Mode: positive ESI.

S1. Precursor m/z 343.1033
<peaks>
  163.075/999 C10H11O2+
  181.050/618
  164.080/225
  105.035/149
  155.072/142 C11H9N+•
  272.116/125
  227.112/104
  180.101/92
  102.095/83
  85.104/80
  121.068/76
  95.083/73
  194.112/73
  141.071/69
  270.208/69
  297.090/69
  140.049/66 C10H6N+
  171.082/66
  177.125/66
  251.104/66
  258.994/66
  135.085/64
  183.052/62
  294.062/62
  141.049/59
  212.085/59
  297.156/59
  329.098/59
</peaks>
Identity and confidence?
Ion formula probably C16H15N4O5+. tR 2.8 min.
Structure candidates for C16H14N4O5 [M+H]+, most likely first: 0.18 O=C1CCc2cc(NCc3ccc(C(=O)O)cc3[N+](=O)[O-])cnc2N1 | 0.82 none of these

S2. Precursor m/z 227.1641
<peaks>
  209.154/999 C13H21O2+ loss of H2O
  227.164/522 C13H23O3+ (precursor)
  127.112/445 C8H15O+
  151.112/438 C10H15O+ loss of C3H8O2
  109.100/374
  191.143/317 C13H19O+ loss of 2 H2O
  123.081/288 C8H11O+
  210.162/185
  125.097/175
  99.082/138
  135.081/130
  99.042/108
  133.101/107 C10H13+ loss of C3H10O3
  107.085/103 C8H11+
  149.129/103
  167.138/103
  127.078/97
  119.085/91 C9H11+
  85.069/89
  174.135/87
  139.111/86 C9H15O+ loss of C4H8O2
  97.060/84
  121.100/68
  131.083/67
  191.106/65
  109.048/62
  151.025/60
  173.118/60
</peaks>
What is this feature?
Ion C13H23O3+, likely [M+H]+ of C13H22O3; structure open. tR 2.8 min.
Structure candidates for C13H22O3 [M+H]+, most likely first: 0.19 6,6-dimethyl-2,5,10-undecanetrione, CC(=O)CCCC(C)(C)C(=O)CCC(C)=O | 0.81 none of these

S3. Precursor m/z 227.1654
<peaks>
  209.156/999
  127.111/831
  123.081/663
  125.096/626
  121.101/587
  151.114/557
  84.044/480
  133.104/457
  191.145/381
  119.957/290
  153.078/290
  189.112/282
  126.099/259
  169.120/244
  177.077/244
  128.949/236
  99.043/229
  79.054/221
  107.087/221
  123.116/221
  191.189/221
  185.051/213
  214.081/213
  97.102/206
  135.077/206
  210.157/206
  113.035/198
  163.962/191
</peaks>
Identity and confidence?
The ion is C13H23O3+. A better scan would help confirm this. tR 2.9 min.

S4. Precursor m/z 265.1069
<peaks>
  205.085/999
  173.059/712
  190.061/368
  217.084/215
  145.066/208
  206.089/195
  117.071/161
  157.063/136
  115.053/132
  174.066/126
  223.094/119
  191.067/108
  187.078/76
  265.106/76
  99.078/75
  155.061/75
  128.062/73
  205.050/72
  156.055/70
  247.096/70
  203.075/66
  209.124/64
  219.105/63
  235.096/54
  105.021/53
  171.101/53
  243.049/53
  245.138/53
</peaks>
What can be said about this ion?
The ion is C14H17O5+. A better scan would help confirm this. tR 2.9 min.

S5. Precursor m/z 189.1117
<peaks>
  189.111/999 C9H17O4+ (precursor)
  171.101/367 C9H15O3+ loss of H2O
  125.095/302 C8H13O+ loss of CH2O2 + H2O
  97.104/87
  83.085/76 C6H11+
  153.092/48
  81.070/41 C6H9+
  175.053/34
  126.099/31
  144.000/31
  79.058/29
  108.089/29
  161.089/29
  183.096/29
  128.110/28
  116.967/26
  125.064/24
  181.122/24
  172.096/23
  106.069/22
  129.971/22
  183.975/21
  178.988/20
</peaks>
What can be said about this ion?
Ion C9H17O4+, likely [M+H]+ of C9H16O4; structure open. A better scan would help confirm this. tR 3.0 min.

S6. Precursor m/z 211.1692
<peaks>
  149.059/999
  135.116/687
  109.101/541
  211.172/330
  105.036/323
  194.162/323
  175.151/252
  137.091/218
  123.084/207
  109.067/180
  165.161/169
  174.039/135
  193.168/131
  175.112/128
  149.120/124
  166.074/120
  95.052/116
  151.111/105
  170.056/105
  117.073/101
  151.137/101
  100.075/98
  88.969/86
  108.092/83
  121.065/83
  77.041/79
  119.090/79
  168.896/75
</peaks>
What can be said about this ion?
The ion is C13H23O2+. May be an in-source fragment. tR 3.0 min.

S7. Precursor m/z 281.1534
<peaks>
  107.049/999 C7H7O+
  133.064/556 C9H9O+
  268.096/449
  281.153/426 C19H21O2+ (precursor)
  187.111/400 C13H15O+ loss of C6H6O
  147.081/376 C10H11O+
  158.997/146
  161.095/133 C11H13O+
  177.007/119
  121.066/99
  188.116/98
  207.032/79
  108.050/70
  269.098/60
  185.048/56
  98.975/49
  145.066/43
  134.069/43
  225.043/31
</peaks>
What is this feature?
Ion formula probably C19H21O2+. tR 3.0 min.
Structure candidates, most likely first: 0.19 4-[7-(4-hydroxyphenyl)hepta-1,6-dienyl]phenol, Oc1ccc(C=CCCCC=Cc2ccc(O)cc2)cc1 as [M+H]+ | 0.11 1,7-bis(4-hydroxyphenyl)-(6E)-6-hepten-3-ol, Oc1ccc(C=CCCC(O)CCc2ccc(O)cc2)cc1 as [M+H-H2O]+ | 0.70 none of these

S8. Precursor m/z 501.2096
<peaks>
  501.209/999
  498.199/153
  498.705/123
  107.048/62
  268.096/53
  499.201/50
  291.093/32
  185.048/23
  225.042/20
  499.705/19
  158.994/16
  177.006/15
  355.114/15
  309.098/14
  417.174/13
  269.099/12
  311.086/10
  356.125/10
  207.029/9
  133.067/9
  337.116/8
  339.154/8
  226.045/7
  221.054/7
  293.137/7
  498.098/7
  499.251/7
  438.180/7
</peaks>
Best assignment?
Ion formula probably C25H34NaO9+. A better scan would help confirm this. tR 3.0 min.

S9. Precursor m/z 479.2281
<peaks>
  107.049/999 C7H7O+
  281.154/574 C19H21O2+
  133.065/296 C9H9O+
  187.112/254 C13H15O+
  282.158/149
  299.166/142
  147.081/142 C10H11O+
  188.116/97
  108.053/89
  161.098/76
  145.064/75 C10H9O+
  134.068/65
  149.061/63
  269.101/57 C13H17O6+
  317.175/56 C19H25O4+
  323.167/52
  305.152/45
  173.059/41 C11H9O2+
  347.165/39
  121.064/39
  300.165/34
  173.096/32
</peaks>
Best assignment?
[M+H]+ of C25H34O9; a weak lead is OCC1OC(OC(CCc2ccc(O)cc2)CC(O)CCc2ccc(O)cc2)C(O)C(O)C1O or something close to it. Likely class: Diarylheptanoids. tR 3.0 min.
Structure candidates for C25H34O9 [M+H]+, most likely first: 0.32 OCC1OC(OC(CCc2ccc(O)cc2)CC(O)CCc2ccc(O)cc2)C(O)C(O)C1O | 0.04 OCC1OC(OC(CCc2ccc(O)cc2)C(O)CCCc2ccc(O)cc2)C(O)C(O)C1O | 0.64 none of these

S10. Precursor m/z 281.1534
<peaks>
  107.049/999 C7H7O+
  281.153/532 C19H21O2+ (precursor)
  133.065/519 C9H9O+
  268.097/513
  187.111/471 C13H15O+ loss of C6H6O
  147.078/356
  177.008/175
  108.053/121
  98.976/95
  185.047/90
  148.084/84
  161.095/83
  188.113/80
  225.041/73
  158.999/69
  269.099/67
  207.034/66
  187.071/62
  134.068/55
  134.996/53
  121.063/50
  162.102/50
  259.086/48
  270.097/47
  145.062/43
  195.015/43
  263.138/39
  206.078/35
</peaks>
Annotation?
Ion formula probably C19H21O2+. tR 3.0 min.
Structure candidates, most likely first: 0.19 4-[7-(4-hydroxyphenyl)hepta-1,6-dienyl]phenol, Oc1ccc(C=CCCCC=Cc2ccc(O)cc2)cc1 as [M+H]+ | 0.11 1,7-bis(4-hydroxyphenyl)-(6E)-6-hepten-3-ol, Oc1ccc(C=CCCC(O)CCc2ccc(O)cc2)cc1 as [M+H-H2O]+ | 0.70 none of these

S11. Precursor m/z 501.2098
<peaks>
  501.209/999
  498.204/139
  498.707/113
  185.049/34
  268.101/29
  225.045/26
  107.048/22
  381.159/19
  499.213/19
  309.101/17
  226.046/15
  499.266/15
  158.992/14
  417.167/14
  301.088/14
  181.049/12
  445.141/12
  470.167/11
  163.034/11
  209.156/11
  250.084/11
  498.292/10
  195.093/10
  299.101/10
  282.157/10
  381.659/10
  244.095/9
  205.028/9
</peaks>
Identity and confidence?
Ion formula probably C25H34NaO9+. A better scan would help confirm this. tR 3.0 min.

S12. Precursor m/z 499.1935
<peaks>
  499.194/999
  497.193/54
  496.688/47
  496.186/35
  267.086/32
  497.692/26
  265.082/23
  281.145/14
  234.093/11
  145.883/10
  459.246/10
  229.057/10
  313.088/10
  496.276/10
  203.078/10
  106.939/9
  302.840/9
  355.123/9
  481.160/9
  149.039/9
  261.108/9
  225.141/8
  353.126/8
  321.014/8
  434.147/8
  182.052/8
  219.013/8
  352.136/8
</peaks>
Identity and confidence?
Ion formula probably C25H32NaO9+. This ion alone may not settle the call. tR 3.1 min.

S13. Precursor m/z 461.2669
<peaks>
  251.159/999 C10H23N2O5+
  252.164/302
  89.059/229
  177.114/213
  166.090/194
  254.147/194
  233.079/159
  133.085/156
  267.052/132
  244.086/129
  211.128/127 C7H19N2O5+
  217.114/124
  249.141/118
  409.211/108 C24H29N2O4+ loss of CH8O2
  210.119/105
  248.138/105
  276.167/97
  441.672/97
  232.131/92
  293.098/89
  407.274/89
  124.081/86
  222.143/86
  351.099/86
  139.112/83 C9H15O+
  321.188/83
  179.001/81
  200.178/81
</peaks>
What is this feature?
Ion formula probably C25H37N2O6+. A better scan would help confirm this. tR 3.2 min.

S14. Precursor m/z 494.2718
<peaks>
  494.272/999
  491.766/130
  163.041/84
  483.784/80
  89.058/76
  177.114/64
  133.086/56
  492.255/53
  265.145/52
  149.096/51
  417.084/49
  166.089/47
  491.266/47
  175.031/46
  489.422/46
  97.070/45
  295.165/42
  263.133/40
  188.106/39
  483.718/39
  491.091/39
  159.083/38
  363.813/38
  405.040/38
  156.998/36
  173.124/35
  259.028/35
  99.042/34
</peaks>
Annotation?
Ion formula probably C24H41NNaO8+. This ion alone may not settle the call. tR 3.3 min.

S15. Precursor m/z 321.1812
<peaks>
  168.101/999 C9H14NO2+
  178.086/533 C10H12NO2+
  321.178/448 C17H25N2O4+ (precursor)
  303.168/428 C17H23N2O3+ loss of H2O
  136.076/426 C8H10NO+
  196.096/425 C10H14NO3+
  150.091/301 C9H12NO+
  126.091/245 C7H12NO+
  293.185/202 C16H25N2O3+ loss of CO
  83.084/157
  275.173/156
  108.081/148 C7H10N+
  304.171/134
  294.193/127
  319.148/111
  261.161/110
  122.093/102
  178.046/74
  233.165/70 C14H21N2O+ loss of C3H4O3
  92.890/51
  188.121/48
  109.060/46 C2H9N2O3+
  175.110/46
  196.133/46 C11H18NO2+
  221.050/46
  223.083/46
  239.129/46
  107.048/45 C7H7O+
</peaks>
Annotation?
Ion C17H25N2O4+, likely [M+H]+ of C17H24N2O4; structure open. tR 3.3 min.

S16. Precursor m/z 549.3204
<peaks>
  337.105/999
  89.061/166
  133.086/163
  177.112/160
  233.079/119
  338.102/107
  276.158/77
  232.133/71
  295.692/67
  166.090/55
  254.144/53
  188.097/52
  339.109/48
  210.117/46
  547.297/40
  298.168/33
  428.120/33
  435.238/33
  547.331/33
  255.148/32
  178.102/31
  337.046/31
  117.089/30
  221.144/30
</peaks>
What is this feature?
Tentative formulas, best first: C26H49N2O8S+ 0.08. Low-mass fragments fit 133.086 C6H13O3+. Often a marker: 133.086 (polyethylene glycol unit); isomers are possible. tR 3.4 min.

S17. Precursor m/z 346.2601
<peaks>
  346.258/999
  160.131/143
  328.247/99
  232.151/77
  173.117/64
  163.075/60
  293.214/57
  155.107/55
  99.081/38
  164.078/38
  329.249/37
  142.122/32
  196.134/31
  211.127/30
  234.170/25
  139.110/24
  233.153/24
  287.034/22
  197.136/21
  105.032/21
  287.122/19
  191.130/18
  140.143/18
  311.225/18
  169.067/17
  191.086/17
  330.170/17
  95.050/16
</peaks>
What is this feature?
Ion formula probably C18H36NO5+. A better scan would help confirm this. tR 3.4 min.

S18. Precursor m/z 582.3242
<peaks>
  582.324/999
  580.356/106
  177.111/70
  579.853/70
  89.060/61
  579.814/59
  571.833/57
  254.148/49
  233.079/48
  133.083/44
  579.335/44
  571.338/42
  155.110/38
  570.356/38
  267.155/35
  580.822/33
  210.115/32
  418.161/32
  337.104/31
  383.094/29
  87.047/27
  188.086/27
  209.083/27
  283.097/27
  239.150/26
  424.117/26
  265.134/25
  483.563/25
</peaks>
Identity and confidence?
Ion formula probably C28H49NNaO10+. This ion alone may not settle the call. tR 3.4 min.

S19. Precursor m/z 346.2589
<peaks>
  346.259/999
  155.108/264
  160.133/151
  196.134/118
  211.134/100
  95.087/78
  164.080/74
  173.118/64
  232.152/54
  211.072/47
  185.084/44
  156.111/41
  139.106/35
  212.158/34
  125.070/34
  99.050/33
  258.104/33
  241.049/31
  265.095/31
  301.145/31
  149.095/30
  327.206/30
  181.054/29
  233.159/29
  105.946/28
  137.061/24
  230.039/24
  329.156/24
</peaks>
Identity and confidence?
Ion formula probably C18H36NO5+. A better scan would help confirm this. tR 3.4 min.

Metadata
Organism or sample type: Homo sapiens
MS platform: maXis
Sample metadata: material: feces
Project: Danone fermentation study
MassIVE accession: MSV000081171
